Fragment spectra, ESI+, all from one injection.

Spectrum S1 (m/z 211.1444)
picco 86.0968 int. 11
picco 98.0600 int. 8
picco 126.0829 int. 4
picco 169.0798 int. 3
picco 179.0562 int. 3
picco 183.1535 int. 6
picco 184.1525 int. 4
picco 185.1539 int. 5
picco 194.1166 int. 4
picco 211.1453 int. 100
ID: Ion C11H19N2O2+, likely [M+H]+ of C11H18N2O2; structure open. Retention 4.1 min.

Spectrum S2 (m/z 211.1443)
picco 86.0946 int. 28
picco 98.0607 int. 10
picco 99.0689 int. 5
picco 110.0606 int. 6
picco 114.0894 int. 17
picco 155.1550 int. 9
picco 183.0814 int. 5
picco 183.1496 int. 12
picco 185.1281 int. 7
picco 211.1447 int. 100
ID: Ion formula C11H19N2O2+; adduct and structure open. Retention 4.1 min.

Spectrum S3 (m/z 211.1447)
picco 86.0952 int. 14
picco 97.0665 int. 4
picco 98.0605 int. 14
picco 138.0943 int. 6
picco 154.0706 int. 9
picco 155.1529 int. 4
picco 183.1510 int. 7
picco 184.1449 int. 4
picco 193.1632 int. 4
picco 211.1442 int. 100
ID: Tentatively Cyclo(proline-leucine), CC(C)CC1NC(=O)C2CCCN2C1=O or a related isomer (C11H18N2O2, [M+H]+). Retention 4.1 min.

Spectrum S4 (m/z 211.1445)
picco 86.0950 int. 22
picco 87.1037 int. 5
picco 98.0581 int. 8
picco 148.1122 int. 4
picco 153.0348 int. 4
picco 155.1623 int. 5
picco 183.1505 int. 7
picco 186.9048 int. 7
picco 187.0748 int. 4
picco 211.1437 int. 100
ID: Ion formula C11H19N2O2+; adduct and structure open. Retention 4.2 min.

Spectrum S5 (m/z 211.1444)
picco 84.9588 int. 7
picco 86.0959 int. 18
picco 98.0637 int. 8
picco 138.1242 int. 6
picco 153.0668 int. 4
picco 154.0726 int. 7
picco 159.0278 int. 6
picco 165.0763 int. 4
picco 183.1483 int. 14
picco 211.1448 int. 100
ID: Tentatively Cyclo(proline-leucine), CC(C)CC1NC(=O)C2CCCN2C1=O or a related isomer (C11H18N2O2, [M+H]+). Retention 4.2 min.

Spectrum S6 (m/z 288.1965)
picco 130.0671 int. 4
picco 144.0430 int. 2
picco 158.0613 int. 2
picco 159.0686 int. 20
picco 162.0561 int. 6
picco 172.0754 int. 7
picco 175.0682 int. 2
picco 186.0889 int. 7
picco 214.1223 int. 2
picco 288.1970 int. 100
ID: Best ion formula, uncertain: C18H26NO2+. This scan alone may not settle the call. Retention 4.2 min.
Annotated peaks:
- 159.0686: C10H9NO+•
- 172.0754: C11H10NO+
- 214.1223: C14H16NO+
- 288.1970: C18H26NO2+ precursor

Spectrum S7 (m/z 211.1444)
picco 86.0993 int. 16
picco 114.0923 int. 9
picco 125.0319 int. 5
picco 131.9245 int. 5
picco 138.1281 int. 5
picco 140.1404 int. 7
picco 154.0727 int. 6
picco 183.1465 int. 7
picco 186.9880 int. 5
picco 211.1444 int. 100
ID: Ion formula C11H19N2O2+; adduct and structure open. Retention 4.2 min.

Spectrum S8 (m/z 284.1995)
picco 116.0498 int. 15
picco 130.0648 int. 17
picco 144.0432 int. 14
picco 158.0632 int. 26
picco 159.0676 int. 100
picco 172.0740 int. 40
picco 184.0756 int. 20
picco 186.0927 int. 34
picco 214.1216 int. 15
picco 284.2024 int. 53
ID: By mass alone: 130.0648 C9H8N+, 116.0498 C8H6N+. Retention 4.2 min.

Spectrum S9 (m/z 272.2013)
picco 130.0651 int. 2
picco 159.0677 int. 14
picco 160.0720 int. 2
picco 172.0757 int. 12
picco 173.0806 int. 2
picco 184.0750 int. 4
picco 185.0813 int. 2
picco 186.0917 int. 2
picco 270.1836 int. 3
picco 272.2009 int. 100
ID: [M+H]+ of C18H25NO; best candidate, uncertain: 2-Nonylquinolin-4(1h)-One, CCCCCCCCCc1cc(=O)c2ccccc2[nH]1. Class: Quinolines and derivatives. Retention 4.2 min.
Annotated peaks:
- 130.0651: C9H8N+
- 159.0677: C10H9NO+•
- 172.0757: C11H10NO+
- 186.0917: C12H12NO+
- 272.2009: C18H26NO+ precursor
Chance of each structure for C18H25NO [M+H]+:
- 2-Nonylquinolin-4(1h)-One, CCCCCCCCCc1cc(=O)c2ccccc2[nH]1 (0.65)
- 3-methyl-2-octyl-1H-quinolin-4-one, CCCCCCCCc1[nH]c2ccccc2c(=O)c1C (0.04)
- something else (0.31)

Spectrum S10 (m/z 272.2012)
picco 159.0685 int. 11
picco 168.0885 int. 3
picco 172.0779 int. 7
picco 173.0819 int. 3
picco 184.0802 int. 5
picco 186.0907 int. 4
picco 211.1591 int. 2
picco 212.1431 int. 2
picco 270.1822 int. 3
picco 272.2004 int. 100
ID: Ion C18H26NO+, likely [M+H]+ of C18H25NO; structure open. Retention 4.3 min.

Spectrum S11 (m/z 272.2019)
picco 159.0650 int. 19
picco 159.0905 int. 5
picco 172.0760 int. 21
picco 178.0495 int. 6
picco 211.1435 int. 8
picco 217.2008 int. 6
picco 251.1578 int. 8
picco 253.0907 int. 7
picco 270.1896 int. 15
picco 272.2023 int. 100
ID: Ion formula C18H26NO+; adduct and structure open. This scan alone may not settle the call. Retention 4.3 min.

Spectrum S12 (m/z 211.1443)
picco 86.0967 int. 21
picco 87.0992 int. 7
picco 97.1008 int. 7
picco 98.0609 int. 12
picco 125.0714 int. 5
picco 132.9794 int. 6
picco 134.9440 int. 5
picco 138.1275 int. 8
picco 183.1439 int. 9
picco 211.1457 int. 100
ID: By mass alone: 138.1275 C9H16N+, 125.0714 C6H9N2O+, 97.1008 C7H13+, 86.0967 C5H12N+. Retention 4.3 min.

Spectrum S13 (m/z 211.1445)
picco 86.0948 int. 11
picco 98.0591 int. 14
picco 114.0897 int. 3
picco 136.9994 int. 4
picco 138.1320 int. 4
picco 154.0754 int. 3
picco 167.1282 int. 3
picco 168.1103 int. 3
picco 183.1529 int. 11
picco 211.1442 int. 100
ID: Tentatively Cyclo(proline-leucine), CC(C)CC1NC(=O)C2CCCN2C1=O or a related isomer (C11H18N2O2, [M+H]+). Retention 4.3 min.

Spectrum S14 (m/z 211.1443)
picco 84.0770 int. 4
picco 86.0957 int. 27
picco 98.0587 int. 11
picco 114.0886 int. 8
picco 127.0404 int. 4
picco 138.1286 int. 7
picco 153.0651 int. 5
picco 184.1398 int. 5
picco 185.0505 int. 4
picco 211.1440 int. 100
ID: Ion C11H19N2O2+, likely [M+H]+ of C11H18N2O2; structure open. Retention 4.4 min.

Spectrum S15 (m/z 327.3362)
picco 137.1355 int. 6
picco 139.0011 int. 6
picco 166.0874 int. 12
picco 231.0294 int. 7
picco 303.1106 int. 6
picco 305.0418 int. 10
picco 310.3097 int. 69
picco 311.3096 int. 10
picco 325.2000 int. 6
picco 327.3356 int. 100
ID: Ion C20H43N2O+, likely [M+H]+ of C20H42N2O; structure open. This scan alone may not settle the call. Retention 4.4 min.
Annotated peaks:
- 310.3097: C20H40NO+
- 327.3356: C20H43N2O+ precursor
Chance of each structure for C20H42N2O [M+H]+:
- N-(2-aminoethyl)octadecanamide, CCCCCCCCCCCCCCCCCC(=O)NCCN (0.15)
- palmitoylputrescine, CCCCCCCCCCCCCCCC(=O)NCCCCN (0.12)
- 4-amino-N-hexadecylbutanamide, CCCCCCCCCCCCCCCCNC(=O)CCCN (0.04)
- something else (0.69)

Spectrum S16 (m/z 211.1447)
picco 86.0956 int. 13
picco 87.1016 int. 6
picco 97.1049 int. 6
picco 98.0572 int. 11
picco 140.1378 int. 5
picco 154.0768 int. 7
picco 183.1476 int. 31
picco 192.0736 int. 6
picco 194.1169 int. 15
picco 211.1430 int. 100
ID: Best ion formula, uncertain: C11H19N2O2+. Retention 4.4 min.

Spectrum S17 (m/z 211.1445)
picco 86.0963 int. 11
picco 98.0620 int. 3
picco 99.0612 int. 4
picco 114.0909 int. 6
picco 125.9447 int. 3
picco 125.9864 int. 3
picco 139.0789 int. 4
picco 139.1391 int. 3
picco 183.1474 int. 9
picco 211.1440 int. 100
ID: Tentatively Cyclo(proline-leucine), CC(C)CC1NC(=O)C2CCCN2C1=O or a related isomer (C11H18N2O2, [M+H]+). Retention 4.4 min.

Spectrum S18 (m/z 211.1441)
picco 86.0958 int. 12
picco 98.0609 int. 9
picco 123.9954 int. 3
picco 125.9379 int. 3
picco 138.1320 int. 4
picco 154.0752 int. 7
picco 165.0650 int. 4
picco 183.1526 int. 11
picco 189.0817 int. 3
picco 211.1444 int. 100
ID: Ion formula C11H19N2O2+; adduct and structure open. Retention 4.4 min.

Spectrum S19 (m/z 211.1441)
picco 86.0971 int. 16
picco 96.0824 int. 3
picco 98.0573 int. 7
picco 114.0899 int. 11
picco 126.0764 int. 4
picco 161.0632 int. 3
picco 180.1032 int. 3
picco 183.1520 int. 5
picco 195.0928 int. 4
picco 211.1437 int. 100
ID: Ion C11H19N2O2+, likely [M+H]+ of C11H18N2O2; structure open. Retention 4.4 min.

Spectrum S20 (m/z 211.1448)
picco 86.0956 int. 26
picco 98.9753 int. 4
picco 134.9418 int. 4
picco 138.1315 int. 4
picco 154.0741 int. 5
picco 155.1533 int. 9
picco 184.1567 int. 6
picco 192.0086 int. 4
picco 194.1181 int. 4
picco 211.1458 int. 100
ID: Precursor loses NH3 to 194.1181. Retention 4.4 min.

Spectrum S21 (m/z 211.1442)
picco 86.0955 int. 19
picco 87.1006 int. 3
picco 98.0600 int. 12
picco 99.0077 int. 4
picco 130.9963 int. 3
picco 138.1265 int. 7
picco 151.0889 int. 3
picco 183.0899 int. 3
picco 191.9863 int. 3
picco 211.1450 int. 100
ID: Ion C11H19N2O2+, likely [M+H]+ of C11H18N2O2; structure open. Retention 4.5 min.

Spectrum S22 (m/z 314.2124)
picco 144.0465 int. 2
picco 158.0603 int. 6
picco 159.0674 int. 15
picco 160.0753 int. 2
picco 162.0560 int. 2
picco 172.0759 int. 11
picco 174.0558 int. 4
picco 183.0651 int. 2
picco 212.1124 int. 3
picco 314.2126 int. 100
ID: Ion C20H28NO2+, likely [M+H]+ of C20H27NO2; structure open. This scan alone may not settle the call. Retention 4.5 min.
Annotated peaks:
- 158.0603: C10H8NO+
- 159.0674: C10H9NO+•
- 160.0753: C10H10NO+
- 172.0759: C11H10NO+
- 174.0558: C10H8NO2+
- 314.2126: C20H28NO2+ precursor

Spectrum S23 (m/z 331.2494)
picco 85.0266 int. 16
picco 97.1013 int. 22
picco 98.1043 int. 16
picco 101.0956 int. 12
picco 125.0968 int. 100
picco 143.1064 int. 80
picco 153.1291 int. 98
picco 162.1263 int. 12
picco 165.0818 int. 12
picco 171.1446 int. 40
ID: By mass alone: 143.1064 C8H15O2+, 101.0956 C6H13O+, 97.1013 C7H13+. Retention 4.5 min.

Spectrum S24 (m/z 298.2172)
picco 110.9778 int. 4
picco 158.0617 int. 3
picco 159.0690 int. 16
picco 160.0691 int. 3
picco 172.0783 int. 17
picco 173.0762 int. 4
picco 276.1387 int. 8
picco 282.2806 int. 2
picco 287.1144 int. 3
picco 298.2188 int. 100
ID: No confident match or formula. Retention 4.5 min.

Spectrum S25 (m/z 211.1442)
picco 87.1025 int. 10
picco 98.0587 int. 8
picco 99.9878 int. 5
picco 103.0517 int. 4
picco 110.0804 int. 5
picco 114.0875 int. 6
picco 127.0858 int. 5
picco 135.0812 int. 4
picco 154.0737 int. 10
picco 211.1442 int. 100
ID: Ion formula C11H19N2O2+; adduct and structure open. Retention 4.6 min.

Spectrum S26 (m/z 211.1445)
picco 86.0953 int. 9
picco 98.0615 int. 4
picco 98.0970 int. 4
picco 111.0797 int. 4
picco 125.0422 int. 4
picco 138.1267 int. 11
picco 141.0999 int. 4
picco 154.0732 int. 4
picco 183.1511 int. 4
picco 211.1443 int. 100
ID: Tentatively Cyclo(proline-leucine), CC(C)CC1NC(=O)C2CCCN2C1=O or a related isomer (C11H18N2O2, [M+H]+). Retention 4.6 min.

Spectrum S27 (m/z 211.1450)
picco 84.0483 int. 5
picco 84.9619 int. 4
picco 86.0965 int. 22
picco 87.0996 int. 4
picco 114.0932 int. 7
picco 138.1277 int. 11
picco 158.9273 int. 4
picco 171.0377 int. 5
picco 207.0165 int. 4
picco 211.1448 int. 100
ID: Ion formula C11H19N2O2+; adduct and structure open. This scan alone may not settle the call. Retention 4.6 min.

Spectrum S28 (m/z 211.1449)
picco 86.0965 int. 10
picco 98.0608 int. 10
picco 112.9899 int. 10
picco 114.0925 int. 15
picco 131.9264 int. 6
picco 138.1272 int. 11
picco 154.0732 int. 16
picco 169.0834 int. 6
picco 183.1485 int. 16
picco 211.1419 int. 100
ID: By mass alone: 138.1272 C9H16N+, 86.0965 C5H12N+. Retention 4.6 min.

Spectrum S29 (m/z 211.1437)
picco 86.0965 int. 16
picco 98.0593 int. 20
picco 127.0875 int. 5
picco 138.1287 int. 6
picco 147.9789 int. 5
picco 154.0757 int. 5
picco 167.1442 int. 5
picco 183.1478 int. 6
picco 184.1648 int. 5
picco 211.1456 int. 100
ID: Precursor loses CO to 183.1478. By mass alone: 86.0965 C5H12N+. Retention 4.7 min.

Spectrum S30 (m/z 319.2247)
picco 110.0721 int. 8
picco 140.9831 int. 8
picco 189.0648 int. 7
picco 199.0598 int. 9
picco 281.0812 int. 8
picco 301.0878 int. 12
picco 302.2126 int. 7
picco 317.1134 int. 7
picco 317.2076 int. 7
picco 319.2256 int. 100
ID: Ion formula C18H32NaO3+; adduct and structure open. This ion alone may not settle the call. Retention 4.7 min.

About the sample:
Study organism: Homo sapiens
Mass spectrometer: maXis
Method: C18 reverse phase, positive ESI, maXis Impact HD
Setting: aerobic
Material: culture supernatant
Medium: reinforced clostridial medium
Extract: SPE, 100% methanol elution
Strain: Pseudomonas sp. 2 1 26
Title: HMP cultures full set
Accession: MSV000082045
